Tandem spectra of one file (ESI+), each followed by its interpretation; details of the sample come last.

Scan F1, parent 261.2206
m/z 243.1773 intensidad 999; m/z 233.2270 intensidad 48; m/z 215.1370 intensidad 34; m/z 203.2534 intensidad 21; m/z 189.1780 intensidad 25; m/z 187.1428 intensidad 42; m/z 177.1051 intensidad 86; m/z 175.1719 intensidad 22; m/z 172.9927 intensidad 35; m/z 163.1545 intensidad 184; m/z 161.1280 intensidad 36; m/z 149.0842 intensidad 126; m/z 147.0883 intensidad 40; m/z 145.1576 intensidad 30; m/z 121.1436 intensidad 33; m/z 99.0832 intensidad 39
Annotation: Ion formula C18H29O+; adduct and structure open. A better scan would help confirm this. Some main peaks are unassigned, so the spectrum may be mixed. Elutes at 1193 s.

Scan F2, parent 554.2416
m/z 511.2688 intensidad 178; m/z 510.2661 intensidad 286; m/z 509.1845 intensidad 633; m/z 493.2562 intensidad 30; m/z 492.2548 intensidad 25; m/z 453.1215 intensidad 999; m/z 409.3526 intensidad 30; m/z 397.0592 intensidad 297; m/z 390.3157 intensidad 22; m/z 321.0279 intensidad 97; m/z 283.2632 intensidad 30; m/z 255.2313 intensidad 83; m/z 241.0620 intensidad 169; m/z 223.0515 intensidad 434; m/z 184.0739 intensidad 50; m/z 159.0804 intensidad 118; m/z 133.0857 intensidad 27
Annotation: Mass differences fit C2H7N to 509.1845. Candidate ion formulas, none certain: C27H42NO7P2+, score 0.13. Elutes at 1194 s.

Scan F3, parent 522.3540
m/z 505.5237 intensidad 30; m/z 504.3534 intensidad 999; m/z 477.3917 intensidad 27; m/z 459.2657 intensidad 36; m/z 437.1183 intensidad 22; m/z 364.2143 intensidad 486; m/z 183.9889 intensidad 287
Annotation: Ion formula C26H53NO7P+; adduct and structure open. A better scan would help confirm this. Some main peaks are unassigned, so the spectrum may be mixed. Elutes at 1197 s.

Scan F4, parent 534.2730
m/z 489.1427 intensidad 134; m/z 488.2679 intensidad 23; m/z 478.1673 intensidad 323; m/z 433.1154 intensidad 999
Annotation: Tentative composition C34H36N3O3+. A better scan would help confirm this. Some main peaks are unassigned, so the spectrum may be mixed. Elutes at 1200 s.

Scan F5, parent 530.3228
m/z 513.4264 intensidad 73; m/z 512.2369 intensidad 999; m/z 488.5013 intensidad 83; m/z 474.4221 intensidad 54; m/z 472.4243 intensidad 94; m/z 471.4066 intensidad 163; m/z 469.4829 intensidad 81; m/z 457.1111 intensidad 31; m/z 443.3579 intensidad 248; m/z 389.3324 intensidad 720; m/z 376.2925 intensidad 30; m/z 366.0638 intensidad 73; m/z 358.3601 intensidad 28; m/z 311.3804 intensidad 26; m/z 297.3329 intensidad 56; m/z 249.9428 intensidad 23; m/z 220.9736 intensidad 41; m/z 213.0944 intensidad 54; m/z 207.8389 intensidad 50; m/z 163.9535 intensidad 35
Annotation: Ion formula C27H49NO7P+; adduct and structure open. A better scan would help confirm this. Elutes at 1202 s.

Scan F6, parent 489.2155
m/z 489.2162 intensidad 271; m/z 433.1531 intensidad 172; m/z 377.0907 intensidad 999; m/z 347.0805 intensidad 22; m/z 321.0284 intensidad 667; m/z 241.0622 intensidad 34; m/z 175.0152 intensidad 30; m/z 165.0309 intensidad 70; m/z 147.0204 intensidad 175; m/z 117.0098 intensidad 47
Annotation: Mass differences fit C4H8 to 433.1531. Candidate ion formulas, none certain: C23H39O7P2+, score 0.30. Elutes at 1205 s.

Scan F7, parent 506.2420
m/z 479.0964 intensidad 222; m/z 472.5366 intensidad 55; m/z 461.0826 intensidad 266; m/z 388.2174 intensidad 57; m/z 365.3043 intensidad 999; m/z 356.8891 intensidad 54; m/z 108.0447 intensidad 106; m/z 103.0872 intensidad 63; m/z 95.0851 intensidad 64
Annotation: Fragments with one fitting formula: 108.0447 C6H6NO+, 103.0872 C4H11N2O+, 95.0851 C7H11+. Elutes at 1206 s.

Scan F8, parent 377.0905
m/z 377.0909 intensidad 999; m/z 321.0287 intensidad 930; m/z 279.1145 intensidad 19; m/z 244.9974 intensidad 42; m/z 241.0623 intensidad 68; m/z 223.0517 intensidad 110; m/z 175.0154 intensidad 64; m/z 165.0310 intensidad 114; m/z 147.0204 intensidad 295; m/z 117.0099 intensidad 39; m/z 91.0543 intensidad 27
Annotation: Reads as metal adduct ion. Elutes at 1206 s.

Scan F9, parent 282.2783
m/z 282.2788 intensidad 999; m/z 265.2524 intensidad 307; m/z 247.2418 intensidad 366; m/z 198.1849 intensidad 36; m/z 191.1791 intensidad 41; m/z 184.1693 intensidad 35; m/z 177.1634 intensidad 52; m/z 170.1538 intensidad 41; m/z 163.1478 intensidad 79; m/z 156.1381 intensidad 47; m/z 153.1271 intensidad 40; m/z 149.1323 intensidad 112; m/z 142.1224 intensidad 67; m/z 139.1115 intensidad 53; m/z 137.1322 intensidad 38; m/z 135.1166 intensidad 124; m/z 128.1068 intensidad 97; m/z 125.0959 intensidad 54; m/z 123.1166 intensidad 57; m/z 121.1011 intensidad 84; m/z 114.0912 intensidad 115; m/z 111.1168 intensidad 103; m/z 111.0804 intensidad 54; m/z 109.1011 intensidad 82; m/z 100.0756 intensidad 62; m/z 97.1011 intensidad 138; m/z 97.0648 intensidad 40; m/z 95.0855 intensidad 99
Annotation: A weak lead: FA 18:1 amide, C18H35NO, [M+H]+. Elutes at 1229 s.
Assigned peaks: 95.0855 C7H11+; 97.0648 C6H9O+; 97.1011 C7H13+; 100.0756 C5H10NO+; 109.1011 C8H13+; 111.0804 C7H11O+; 111.1168 C8H15+; 114.0912 C6H12NO+; 121.1011 C9H13+; 123.1166 C9H15+; 125.0959 C8H13O+; 128.1068 C7H14NO+; 135.1166 C10H15+; 137.1322 C10H17+; 139.1115 C9H15O+; 142.1224 C8H16NO+; 149.1323 C11H17+; 153.1271 C10H17O+; 156.1381 C9H18NO+; 170.1538 C10H20NO+; 184.1693 C11H22NO+ (loss of C7H14); 198.1849 C12H24NO+ (loss of C6H12); 247.2418 C18H31+ (loss of H2O + NH3); 265.2524 C18H33O+ (loss of NH3); 282.2788 precursor

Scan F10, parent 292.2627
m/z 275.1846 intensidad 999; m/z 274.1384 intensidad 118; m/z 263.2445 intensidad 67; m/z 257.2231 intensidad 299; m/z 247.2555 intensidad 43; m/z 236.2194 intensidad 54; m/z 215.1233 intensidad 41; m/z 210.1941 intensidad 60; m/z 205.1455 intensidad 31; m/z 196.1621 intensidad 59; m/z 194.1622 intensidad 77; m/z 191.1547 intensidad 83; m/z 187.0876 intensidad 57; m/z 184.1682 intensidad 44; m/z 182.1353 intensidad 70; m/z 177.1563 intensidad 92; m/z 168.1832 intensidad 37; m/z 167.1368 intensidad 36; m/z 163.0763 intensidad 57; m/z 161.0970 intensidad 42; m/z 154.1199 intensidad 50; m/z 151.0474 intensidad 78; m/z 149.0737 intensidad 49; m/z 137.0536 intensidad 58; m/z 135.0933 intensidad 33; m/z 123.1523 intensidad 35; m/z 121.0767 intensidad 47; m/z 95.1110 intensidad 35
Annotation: Tentative composition C19H34NO+. A better scan would help confirm this. Some main peaks are unassigned, so the spectrum may be mixed. Elutes at 1233 s.

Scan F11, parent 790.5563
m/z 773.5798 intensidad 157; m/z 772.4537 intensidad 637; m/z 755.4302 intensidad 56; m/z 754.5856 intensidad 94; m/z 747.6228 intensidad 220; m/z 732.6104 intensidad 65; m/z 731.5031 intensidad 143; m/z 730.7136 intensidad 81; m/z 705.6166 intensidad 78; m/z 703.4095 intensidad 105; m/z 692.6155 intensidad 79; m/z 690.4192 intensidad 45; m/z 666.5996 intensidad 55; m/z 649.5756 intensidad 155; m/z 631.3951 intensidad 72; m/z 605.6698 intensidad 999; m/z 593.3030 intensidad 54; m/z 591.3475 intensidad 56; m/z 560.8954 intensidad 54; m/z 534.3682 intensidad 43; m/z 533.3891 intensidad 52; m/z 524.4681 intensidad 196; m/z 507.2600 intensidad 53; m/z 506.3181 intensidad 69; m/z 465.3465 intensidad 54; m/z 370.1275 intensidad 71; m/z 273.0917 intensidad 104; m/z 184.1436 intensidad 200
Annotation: Tentative composition C42H81NO10P+. Some main peaks are unassigned, so the spectrum may be mixed. Elutes at 1234 s.

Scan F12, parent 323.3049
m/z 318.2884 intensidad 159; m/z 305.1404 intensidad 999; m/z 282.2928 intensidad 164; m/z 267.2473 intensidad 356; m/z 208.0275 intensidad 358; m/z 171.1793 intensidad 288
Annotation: Ion formula C20H39N2O+; adduct and structure open. A better scan would help confirm this. Some main peaks are unassigned, so the spectrum may be mixed. Elutes at 1240 s.

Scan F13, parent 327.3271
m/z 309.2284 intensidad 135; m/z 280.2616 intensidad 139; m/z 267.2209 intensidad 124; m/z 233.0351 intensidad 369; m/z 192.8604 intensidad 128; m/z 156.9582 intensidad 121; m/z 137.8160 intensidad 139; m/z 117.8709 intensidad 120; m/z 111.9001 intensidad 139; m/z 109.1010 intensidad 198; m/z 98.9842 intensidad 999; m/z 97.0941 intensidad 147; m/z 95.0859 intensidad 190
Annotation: Fragments with one fitting formula: 109.1010 C8H13+, 95.0859 C7H11+. Elutes at 1242 s.

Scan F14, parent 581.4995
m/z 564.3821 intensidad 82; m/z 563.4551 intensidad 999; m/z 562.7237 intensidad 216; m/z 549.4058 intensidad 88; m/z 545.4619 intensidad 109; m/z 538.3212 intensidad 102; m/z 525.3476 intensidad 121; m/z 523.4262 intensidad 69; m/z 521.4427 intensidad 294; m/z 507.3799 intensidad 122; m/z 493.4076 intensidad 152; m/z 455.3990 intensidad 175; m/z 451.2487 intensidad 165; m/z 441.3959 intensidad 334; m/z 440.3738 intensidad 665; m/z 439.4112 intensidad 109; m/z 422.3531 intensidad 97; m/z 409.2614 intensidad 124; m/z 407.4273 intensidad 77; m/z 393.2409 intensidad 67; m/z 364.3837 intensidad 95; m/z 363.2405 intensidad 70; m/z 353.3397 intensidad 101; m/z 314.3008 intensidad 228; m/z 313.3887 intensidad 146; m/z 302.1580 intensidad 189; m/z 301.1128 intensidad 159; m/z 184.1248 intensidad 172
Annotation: Ion formula C36H66N2NaO2+; adduct and structure open. Another ion of the same compound would help confirm this. Elutes at 1244 s.

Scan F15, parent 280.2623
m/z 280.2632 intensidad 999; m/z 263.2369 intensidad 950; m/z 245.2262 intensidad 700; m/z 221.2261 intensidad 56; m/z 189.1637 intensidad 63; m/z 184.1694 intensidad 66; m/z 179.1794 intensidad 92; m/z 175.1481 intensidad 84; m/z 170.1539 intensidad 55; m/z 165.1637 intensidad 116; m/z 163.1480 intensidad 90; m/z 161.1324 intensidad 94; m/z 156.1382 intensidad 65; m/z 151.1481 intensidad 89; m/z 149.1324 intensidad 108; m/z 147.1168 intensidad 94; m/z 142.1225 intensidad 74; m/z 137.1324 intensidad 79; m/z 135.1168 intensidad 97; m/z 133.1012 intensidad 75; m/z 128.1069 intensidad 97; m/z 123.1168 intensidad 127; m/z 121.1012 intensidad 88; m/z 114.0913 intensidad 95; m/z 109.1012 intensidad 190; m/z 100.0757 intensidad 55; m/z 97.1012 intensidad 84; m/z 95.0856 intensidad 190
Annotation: A weak lead: FA 18:2 amide, C18H33NO, [M+H]+. Elutes at 1246 s.
Assigned peaks: 95.0856 C7H11+; 97.1012 C7H13+; 100.0757 C5H10NO+; 109.1012 C8H13+; 114.0913 C6H12NO+; 121.1012 C9H13+; 123.1168 C9H15+; 128.1069 C7H14NO+; 133.1012 C10H13+; 135.1168 C10H15+; 137.1324 C10H17+; 142.1225 C8H16NO+; 147.1168 C11H15+; 149.1324 C11H17+; 151.1481 C11H19+; 156.1382 C9H18NO+; 163.1480 C12H19+; 165.1637 C12H21+; 170.1539 C10H20NO+; 179.1794 C13H23+; 184.1694 C11H22NO+ (loss of C7H12); 221.2261 C16H29+ (loss of C2H5NO); 245.2262 C18H29+ (loss of H2O + NH3); 263.2369 C18H31O+ (loss of NH3); 280.2632 precursor

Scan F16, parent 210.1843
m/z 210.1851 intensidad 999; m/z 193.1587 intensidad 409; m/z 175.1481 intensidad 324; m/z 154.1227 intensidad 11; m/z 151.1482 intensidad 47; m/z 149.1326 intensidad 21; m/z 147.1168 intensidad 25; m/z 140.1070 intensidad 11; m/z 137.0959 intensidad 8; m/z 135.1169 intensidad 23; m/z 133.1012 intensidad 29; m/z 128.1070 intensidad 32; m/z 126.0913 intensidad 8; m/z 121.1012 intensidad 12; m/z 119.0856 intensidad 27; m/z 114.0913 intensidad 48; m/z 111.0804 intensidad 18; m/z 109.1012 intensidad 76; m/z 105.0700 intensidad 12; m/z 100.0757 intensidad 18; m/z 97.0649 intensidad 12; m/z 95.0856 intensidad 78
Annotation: A weak lead: FA 13:2 amide, C13H23NO, [M+H]+. Elutes at 1247 s.
Assigned peaks: 95.0856 C7H11+; 100.0757 C5H10NO+; 109.1012 C8H13+; 111.0804 C7H11O+ (loss of C6H13N); 114.0913 C6H12NO+ (loss of C7H12); 128.1070 C7H14NO+ (loss of C6H10); 133.1012 C10H13+ (loss of C3H11NO); 135.1169 C10H15+ (loss of C3H9NO); 147.1168 C11H15+ (loss of C2H9NO); 149.1326 C11H17+ (loss of C2H7NO); 151.1482 C11H19+ (loss of C2H5NO); 175.1481 C13H19+ (loss of H2O + NH3); 193.1587 C13H21O+ (loss of NH3); 210.1851 precursor

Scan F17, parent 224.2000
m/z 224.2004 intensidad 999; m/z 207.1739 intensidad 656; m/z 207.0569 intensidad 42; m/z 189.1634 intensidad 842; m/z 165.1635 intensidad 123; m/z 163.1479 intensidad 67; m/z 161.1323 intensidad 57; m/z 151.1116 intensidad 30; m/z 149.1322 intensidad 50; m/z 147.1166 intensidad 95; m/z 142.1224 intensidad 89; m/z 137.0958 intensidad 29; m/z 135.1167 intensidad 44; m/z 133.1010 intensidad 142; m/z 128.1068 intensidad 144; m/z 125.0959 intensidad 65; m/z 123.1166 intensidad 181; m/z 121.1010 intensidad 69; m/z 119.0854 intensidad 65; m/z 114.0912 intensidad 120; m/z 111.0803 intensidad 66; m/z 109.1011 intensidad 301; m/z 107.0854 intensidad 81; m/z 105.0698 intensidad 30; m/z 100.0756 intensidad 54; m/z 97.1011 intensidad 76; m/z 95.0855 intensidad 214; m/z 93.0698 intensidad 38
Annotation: A weak lead: FA 14:2 amide, C14H25NO, [M+H]+. Elutes at 1248 s.
Assigned peaks: 93.0698 C7H9+; 95.0855 C7H11+; 97.1011 C7H13+; 100.0756 C5H10NO+; 107.0854 C8H11+; 109.1011 C8H13+; 111.0803 C7H11O+; 114.0912 C6H12NO+; 119.0854 C9H11+; 121.1010 C9H13+; 123.1166 C9H15+; 125.0959 C8H13O+ (loss of C6H13N); 128.1068 C7H14NO+ (loss of C7H12); 135.1167 C10H15+ (loss of C4H11NO); 142.1224 C8H16NO+ (loss of C6H10); 147.1166 C11H15+ (loss of C3H11NO); 149.1322 C11H17+ (loss of C3H9NO); 161.1323 C12H17+ (loss of C2H9NO); 163.1479 C12H19+ (loss of C2H7NO); 165.1635 C12H21+ (loss of C2H5NO); 189.1634 C14H21+ (loss of H2O + NH3); 207.1739 C14H23O+ (loss of NH3); 224.2004 precursor

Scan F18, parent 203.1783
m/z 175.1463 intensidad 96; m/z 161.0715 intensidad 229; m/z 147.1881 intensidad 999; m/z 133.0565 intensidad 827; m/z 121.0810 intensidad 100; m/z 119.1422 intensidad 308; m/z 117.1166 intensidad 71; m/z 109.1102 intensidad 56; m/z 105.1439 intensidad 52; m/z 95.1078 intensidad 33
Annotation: Tentative composition C15H23+. A better scan would help confirm this. Some main peaks are unassigned, so the spectrum may be mixed. Elutes at 1254 s.

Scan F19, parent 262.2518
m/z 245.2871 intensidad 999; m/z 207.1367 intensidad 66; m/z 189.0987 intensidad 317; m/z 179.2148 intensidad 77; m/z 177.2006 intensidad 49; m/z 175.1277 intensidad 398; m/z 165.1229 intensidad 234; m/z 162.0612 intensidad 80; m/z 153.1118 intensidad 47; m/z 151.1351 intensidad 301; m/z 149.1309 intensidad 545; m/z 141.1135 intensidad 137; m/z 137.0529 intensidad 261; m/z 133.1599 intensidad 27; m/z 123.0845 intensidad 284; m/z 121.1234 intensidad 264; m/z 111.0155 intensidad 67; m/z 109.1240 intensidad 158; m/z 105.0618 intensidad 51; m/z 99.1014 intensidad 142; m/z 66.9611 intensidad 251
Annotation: No confident match or formula. Elutes at 1258 s.

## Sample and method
Source: Mus musculus
Instrument: LTQ Orbitrap Velos
Study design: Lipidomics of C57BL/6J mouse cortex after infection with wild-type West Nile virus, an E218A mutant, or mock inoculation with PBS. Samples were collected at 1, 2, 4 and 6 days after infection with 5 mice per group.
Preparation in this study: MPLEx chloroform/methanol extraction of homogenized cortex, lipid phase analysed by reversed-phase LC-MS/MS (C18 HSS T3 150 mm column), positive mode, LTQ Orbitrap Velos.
This injection: extract: MPLEx chloroform/methanol, lipid phase; strain: C57BL/6J; treatment: wild-type West Nile virus; method: LC-MS/MS lipidomics, positive mode, C18 150 mm; time: 1 days; material: brain cortex
Data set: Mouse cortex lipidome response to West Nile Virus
